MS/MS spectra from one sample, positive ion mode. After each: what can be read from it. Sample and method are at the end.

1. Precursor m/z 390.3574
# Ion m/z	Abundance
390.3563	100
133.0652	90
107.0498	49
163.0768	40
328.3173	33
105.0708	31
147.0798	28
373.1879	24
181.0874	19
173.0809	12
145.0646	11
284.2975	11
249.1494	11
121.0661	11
Ion formula probably C22H48NO4+. Elutes at 6.5 min.

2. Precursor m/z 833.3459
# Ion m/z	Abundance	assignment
245.1031	100	C11H17O6+
489.1981	74	C22H33O12+
227.0919	67	C11H15O5+
327.1421	62	C16H23O7+
83.0500	45	C5H7O+
471.1894	36	C22H31O11+
209.0833	22	C11H13O4+
453.1751	16	C22H29O10+
353.1264	13	C17H21O8+
101.0599	10	C5H9O2+
309.1306	10	C23H17O+
263.1122	9	C11H19O7+
833.3365	8	C38H57O20+ precursor
453.1616	7
Ion formula probably C38H57O20+. Estimated probability 0.79. Elutes at 6.5 min.

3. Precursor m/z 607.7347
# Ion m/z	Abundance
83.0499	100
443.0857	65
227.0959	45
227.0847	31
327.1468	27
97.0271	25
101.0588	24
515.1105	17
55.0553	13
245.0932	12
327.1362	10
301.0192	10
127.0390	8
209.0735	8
Fragments with one fitting formula: 55.0553 C4H7+. Elutes at 6.5 min.

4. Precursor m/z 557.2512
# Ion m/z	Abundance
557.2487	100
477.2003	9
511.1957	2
Ion formula probably C32H38NaO7+. This ion alone may not settle the call. Estimated probability 0.81. Elutes at 6.4 min.

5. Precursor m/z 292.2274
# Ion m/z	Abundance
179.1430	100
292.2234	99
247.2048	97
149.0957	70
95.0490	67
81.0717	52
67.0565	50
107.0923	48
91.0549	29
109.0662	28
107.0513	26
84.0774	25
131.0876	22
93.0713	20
Formula candidates: C18H30NO2+, score 0.65. Top candidate: [M+H]+ of C18H29NO2. Assuming C18H30NO2+: assigned ions: 247.2048 C17H27O+, 179.1430 C12H19O+, 149.0957 C10H13O+, 109.0662 C7H9O+, 95.0490 C6H7O+, 93.0713 C7H9+, 91.0549 C7H7+. Mass differences fit CH3NO to 247.2048. Elutes at 6.5 min.

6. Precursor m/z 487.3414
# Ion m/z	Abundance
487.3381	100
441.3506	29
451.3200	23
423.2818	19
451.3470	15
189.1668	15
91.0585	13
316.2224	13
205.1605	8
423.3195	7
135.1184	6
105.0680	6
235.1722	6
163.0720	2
Ion formula probably C30H47O5+. Elutes at 6.5 min.

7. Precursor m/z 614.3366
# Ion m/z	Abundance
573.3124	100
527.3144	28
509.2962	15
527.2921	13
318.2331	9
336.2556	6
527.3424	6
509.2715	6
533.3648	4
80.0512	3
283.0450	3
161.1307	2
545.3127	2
Formula candidates: C29H53NNaO9S+, score 0.08. Elutes at 6.3 min.

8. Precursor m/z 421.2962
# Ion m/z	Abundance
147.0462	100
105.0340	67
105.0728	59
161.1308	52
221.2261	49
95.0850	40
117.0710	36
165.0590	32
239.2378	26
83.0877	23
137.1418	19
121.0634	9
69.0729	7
Ion formula probably C25H41O5+. A better scan would help confirm this. Elutes at 6.4 min.

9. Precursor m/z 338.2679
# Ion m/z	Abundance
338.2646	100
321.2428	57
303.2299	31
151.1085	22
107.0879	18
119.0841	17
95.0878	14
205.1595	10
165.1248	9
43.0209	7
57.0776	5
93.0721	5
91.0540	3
Mass differences fit NH3 to 321.2428, H2O + NH3 to 303.2299. Elutes at 6.3 min.

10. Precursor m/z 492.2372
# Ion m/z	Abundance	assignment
492.2387	100	C29H34NO6+ precursor
133.0646	43	C9H9O+
163.0756	42	C10H11O2+
107.0492	27	C7H7O+
105.0706	23	C8H9+
145.0644	21	C10H9O+
189.0904	17	C12H13O2+
121.0645	15	C8H9O+
159.0804	12	C11H11O+
171.0807	10	C12H11O+
147.0817	9	C10H11O+
325.1438	8	C20H21O4+
131.0854	8	C10H11+
177.0895	8	C11H13O2+
C29H34NO6+; most likely C29H30O6 as [M+NH4]+. No structure assigned. Estimated probability 0.94. Elutes at 6.3 min.
Chance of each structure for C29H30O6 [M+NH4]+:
c1ccc(OCC2CO2)c(Cc2cccc(Cc3ccccc3OCC3CO3)c2OCC2CO2)c1, p=9%
CC(c1ccc(OCC2CO2)cc1)(c1ccc(OCC2CO2)cc1)c1ccc(OCC2CO2)cc1, p=6%
c1cc(OCC2CO2)ccc1Cc1ccc(Cc2ccc(OCC3CO3)cc2)c(OCC2CO2)c1, p=4%
not listed, p=81%

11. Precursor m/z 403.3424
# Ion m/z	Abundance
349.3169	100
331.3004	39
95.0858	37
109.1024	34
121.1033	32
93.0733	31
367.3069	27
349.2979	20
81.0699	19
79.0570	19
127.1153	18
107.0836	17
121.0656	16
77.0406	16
Fragments with one fitting formula: 109.1024 C8H13+, 95.0858 C7H11+. Elutes at 6.3 min.

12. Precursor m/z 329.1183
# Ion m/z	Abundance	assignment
314.0941	100
98.9868	56
329.1154	55	C22H17O3+ precursor
301.1239	32	C21H17O2+ loss of CO
271.0696	30
285.0919	25	C20H13O2+ loss of C2H4O
311.0995	20
286.1002	20
297.0977	19
311.1142	16
287.0982	16
239.0840	14	C19H11+ loss of C3H6O3
93.0685	13	C7H9+
269.0978	10	C20H13O+ loss of C2H4O2
C22H17O3+; most likely C22H16O3 as [M+H]+. No structure assigned. A better scan would help confirm this. Estimated probability 0.75. Elutes at 6.4 min.

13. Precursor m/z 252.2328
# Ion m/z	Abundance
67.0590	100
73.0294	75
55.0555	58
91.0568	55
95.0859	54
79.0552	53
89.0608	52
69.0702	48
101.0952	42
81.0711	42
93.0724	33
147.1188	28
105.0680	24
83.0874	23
Composition C16H30NO+; not identified further. This ion alone may not settle the call. Much of the strong signal is not assigned to this ion. Elutes at 6.2 min.

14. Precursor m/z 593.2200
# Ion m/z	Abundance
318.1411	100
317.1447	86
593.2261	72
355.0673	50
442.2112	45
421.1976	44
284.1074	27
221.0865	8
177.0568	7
Formula candidates: C24H37N2O15+, score 0.18. Elutes at 6.4 min.

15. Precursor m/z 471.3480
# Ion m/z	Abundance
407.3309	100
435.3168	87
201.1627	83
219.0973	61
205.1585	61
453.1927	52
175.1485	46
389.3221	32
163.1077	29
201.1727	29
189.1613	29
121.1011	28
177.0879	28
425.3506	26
Composition C30H47O4+; not identified further. Much of the strong signal is not assigned to this ion. Elutes at 6.3 min.

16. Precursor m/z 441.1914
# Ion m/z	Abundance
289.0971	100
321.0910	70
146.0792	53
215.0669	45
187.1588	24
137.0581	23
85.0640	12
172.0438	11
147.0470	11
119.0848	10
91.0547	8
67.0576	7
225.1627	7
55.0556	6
Composition C25H29O7+; not identified further. A better scan would help confirm this. Much of the strong signal is not assigned to this ion. Elutes at 6.4 min.

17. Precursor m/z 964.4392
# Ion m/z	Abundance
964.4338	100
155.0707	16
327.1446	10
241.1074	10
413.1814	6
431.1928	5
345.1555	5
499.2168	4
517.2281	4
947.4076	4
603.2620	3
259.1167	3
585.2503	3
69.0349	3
Mass differences fit NH3 to 947.4076. Fragments with one fitting formula: 69.0349 C4H5O+. Elutes at 6.4 min.

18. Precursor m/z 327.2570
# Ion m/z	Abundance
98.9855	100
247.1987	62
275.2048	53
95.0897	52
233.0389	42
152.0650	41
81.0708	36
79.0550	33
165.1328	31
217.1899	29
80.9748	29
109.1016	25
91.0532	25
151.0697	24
Fragments with one fitting formula: 109.1016 C8H13+, 81.0708 C6H9+, 79.0550 C6H7+. Elutes at 6.3 min.

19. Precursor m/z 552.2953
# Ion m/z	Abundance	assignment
163.0759	100	C10H11O2+
133.0643	48	C9H9O+
552.2955	43	C32H42NO7+ precursor
107.0507	33	C7H7O+
145.0646	30	C10H9O+
147.0816	20	C10H11O+
251.1011	17
289.1206	17	C20H17O2+
325.1378	16
121.0662	11	C8H9O+
177.0901	11	C11H13O2+
181.0883	9
223.1385	8
175.0787	8
Ion formula probably C32H42NO7+. Estimated probability 0.80. Elutes at 6.4 min.

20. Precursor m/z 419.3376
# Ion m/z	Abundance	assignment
347.2894	100
365.3069	95	C23H41O3+ loss of 3 H2O
95.0863	42	C7H11+
81.0714	30	C6H9+
67.0558	19	C5H7+
109.1012	16	C8H13+
135.1210	13
105.0726	13
57.0738	12
199.1642	12
91.0529	11	C7H7+
121.0991	9
107.0842	9	C8H11+
221.1927	8
C23H47O6+; most likely C23H46O6 as [M+H]+. No structure assigned. Likely class: Fatty Acyls. Estimated probability 0.91. Elutes at 6.3 min.
Chance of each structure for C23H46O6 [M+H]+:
9,10,12,13-tetrahydroxytricosanoic acid, CCCCCCCCCCC(O)C(O)CC(O)C(O)CCCCCCCC(=O)O, p=11%
CCCCCCCC(O)C(O)CCC(O)C(O)CCCCCCCCCC(=O)O (in silico), p=7%
not listed, p=82%

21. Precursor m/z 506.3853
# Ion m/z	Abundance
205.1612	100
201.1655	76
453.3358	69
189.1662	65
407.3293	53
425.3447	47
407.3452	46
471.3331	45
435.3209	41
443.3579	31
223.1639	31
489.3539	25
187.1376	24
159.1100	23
Composition C30H52NO5+; not identified further. Elutes at 6.3 min.

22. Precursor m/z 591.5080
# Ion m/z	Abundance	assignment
278.2476	100	C18H32NO+
261.2214	82	C18H29O+
177.1670	32
123.1182	25	C9H15+
81.0704	19	C6H9+
165.0869	16	C5H13N2O4+
156.1421	12
83.0492	9	C5H7O+
145.1045	8
135.1183	7	C10H15+
67.0565	5
163.0760	4	C10H11O2+
137.1329	4
114.0913	3
Ion formula probably C36H67N2O4+. A better scan would help confirm this. Estimated probability 0.70. Elutes at 6.4 min.

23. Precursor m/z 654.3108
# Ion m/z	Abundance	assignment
654.3016	100	C39H44NO8+ precursor
163.0748	20	C10H11O2+
636.3878	15
145.0668	5
107.0499	4	C7H7O+
80.0511	4	C5H6N+
121.0681	2
Ion formula probably C39H44NO8+. Estimated probability 0.78. Elutes at 6.4 min.

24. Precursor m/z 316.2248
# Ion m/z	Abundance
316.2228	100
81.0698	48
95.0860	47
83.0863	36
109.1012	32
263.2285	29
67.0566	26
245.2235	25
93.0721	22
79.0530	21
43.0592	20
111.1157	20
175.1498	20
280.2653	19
Formula candidates: C20H30NO2+, score 0.15. Fragments with one fitting formula: 111.1157 C8H15+, 95.0860 C7H11+, 83.0863 C6H11+. Elutes at 6.4 min.

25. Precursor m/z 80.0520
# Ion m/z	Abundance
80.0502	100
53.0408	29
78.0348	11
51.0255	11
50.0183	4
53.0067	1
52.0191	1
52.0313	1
Composition C5H6N+; not identified further. Elutes at 6.2 min.

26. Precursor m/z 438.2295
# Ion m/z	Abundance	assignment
91.0546	100	C7H7+
163.0748	49	C10H11O2+
133.0653	41	C9H9O+
107.0513	25
105.0677	21
181.0861	10	C10H13O3+
65.0400	9	C5H5+
145.0675	7
121.0648	6	C8H9O+
197.0992	5
69.0716	5
81.0684	2
Ion formula probably C26H32NO5+. Estimated probability 0.85. Elutes at 6.3 min.

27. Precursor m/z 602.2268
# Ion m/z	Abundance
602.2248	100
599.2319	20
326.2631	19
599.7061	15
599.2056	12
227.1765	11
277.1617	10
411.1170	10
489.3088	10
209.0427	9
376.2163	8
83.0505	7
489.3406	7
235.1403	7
Fragments with one fitting formula: 83.0505 C5H7O+. Elutes at 6.5 min.

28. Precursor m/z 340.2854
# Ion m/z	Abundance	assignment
305.2495	100	C20H33O2+ loss of H2O + NH3
323.2577	61	C20H35O3+ loss of NH3
95.0881	18
322.2719	16	C20H36NO2+ loss of H2O
109.1056	15
81.0733	14
193.1542	13
105.0702	12	C8H9+
165.1285	12	C11H17O+
57.0707	9	C4H9+
295.2111	9
91.0561	8
95.0496	8	C6H7O+
133.0965	7
C20H38NO3+; most likely C20H34O3 as [M+NH4]+. No structure assigned. A better scan would help confirm this. Estimated probability 0.90. Elutes at 6.3 min.
Chance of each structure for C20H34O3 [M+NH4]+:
9-(5-heptylfuran-2-yl)nonanoic acid, CCCCCCCc1ccc(CCCCCCCCC(=O)O)o1, p=9%
9-(5-hexyl-3-methylfuran-2-yl)nonanoic acid, CCCCCCc1cc(C)c(CCCCCCCCC(=O)O)o1, p=6%
not listed, p=85%

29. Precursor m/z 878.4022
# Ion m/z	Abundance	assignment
878.4020	100	C40H64NO20+ precursor
155.0708	21	C8H11O3+
241.1085	13	C12H17O5+
327.1454	13	C16H23O7+
413.1791	7
345.1552	6	C16H25O8+
517.2286	6	C24H37O12+
431.1903	5
69.0353	5
603.2632	5	C28H43O14+
499.2162	4	C24H35O11+
861.3754	4	C40H61O20+ loss of NH3
259.1197	2	C12H19O6+
585.2474	2
C40H64NO20+; most likely C40H60O20 as [M+NH4]+. No structure assigned. Estimated probability 0.73. Elutes at 6.3 min.
Chance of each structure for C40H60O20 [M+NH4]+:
CC1CC(=O)OC(C)CC(=O)OC(C)CC(=O)OC(C)CC(=O)OC(C)CC(=O)OC(C)CC(=O)OC(C)CC(=O)OC(C)CC(=O)OC(C)CC(=O)OC(C)CC(=O)O1 (in silico), p=19%
not listed, p=81%

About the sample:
Source given for the study: unidentified soil organisms
Acquired on: TripleTOF 5600
Sample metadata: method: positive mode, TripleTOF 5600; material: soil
Project: Nitrogen deposition soil samples
